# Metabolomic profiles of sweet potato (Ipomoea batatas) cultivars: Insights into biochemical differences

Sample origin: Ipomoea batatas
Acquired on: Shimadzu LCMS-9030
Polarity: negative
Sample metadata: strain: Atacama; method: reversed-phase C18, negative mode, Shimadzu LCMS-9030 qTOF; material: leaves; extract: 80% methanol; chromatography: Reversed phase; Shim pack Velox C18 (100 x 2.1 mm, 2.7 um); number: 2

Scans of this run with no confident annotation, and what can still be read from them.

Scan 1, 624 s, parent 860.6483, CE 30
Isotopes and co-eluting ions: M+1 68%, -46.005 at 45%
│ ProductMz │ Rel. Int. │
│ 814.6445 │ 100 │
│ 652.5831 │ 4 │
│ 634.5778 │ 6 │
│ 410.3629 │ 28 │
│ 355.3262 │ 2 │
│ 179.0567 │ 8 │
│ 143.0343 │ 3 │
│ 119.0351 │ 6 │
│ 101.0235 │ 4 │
Ion formula C47H90NO12-; adduct and structure open.

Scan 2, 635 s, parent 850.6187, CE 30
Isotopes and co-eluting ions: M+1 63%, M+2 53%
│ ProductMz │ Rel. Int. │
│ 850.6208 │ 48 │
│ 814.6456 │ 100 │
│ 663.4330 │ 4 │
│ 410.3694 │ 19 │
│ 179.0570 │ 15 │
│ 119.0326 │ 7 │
Ion formula probably C46H89ClNO10-. This ion alone may not settle the call.

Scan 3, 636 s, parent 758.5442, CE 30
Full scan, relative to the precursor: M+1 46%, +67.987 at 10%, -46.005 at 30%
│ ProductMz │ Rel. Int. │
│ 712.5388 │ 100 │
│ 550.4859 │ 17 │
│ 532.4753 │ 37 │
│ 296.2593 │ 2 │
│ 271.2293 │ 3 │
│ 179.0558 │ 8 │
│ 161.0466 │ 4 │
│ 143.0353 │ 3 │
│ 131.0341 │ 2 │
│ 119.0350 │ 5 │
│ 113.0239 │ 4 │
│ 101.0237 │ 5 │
Ion formula C41H76NO11-; adduct and structure open.

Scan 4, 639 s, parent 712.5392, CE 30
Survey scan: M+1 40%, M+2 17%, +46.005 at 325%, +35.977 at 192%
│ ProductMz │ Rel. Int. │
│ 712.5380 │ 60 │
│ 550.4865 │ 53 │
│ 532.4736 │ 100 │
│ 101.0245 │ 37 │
Likely formula C40H75NO9 ([M-H]-, ion C40H74NO9-). Class: Sphingolipids. Confidence 0.96.
Peak formulas, by exact mass: m/z 101.0245 C4H5O3- | m/z 532.4736 C34H62NO3- | m/z 712.5380 C40H74NO9- (precursor)

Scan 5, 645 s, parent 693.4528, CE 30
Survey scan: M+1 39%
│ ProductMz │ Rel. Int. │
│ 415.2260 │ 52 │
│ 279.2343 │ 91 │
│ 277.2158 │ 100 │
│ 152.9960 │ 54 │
Ion formula C39H66O8P-; adduct and structure open. A better scan would help confirm this.

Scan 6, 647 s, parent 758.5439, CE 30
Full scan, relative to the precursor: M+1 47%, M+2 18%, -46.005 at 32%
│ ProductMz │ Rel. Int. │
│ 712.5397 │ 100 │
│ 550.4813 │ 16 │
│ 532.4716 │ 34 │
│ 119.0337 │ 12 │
Ion formula C41H76NO11-; adduct and structure open. A better scan would help confirm this.

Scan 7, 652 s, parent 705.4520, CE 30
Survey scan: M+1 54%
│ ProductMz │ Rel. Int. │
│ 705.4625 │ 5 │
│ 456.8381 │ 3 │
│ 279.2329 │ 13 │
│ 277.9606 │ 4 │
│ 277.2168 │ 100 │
[M-H]- of C40H67O8P; probably CCC=CCC=CCC=CCCCCCCCC(=O)OCC(COP(=O)(O)OC)OC(=O)CCCCCCCC=CCC=CCC=CCC or a near isomer. Class: Glycerophospholipids. Confidence 0.81.
Peak formulas, by exact mass: m/z 277.2168 C18H29O2- | m/z 279.2329 C18H31O2-
Structure candidates for C40H67O8P [M-H]-, most likely first: CCC=CCC=CCC=CCCCCCCCC(=O)OCC(COP(=O)(O)OC)OC(=O)CCCCCCCC=CCC=CCC=CCC, p=0.37 | CCC=CCC=CCC=CCC=CCCCCC(=O)OC(COC(=O)CCCCCCCC=CCC=CCCCCC)COP(=O)(O)OC, p=0.12 | not listed, p=0.51

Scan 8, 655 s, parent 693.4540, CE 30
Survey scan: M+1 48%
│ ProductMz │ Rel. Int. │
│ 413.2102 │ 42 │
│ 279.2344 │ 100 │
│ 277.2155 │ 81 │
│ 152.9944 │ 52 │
Ion formula C39H66O8P-; adduct and structure open. A better scan would help confirm this.
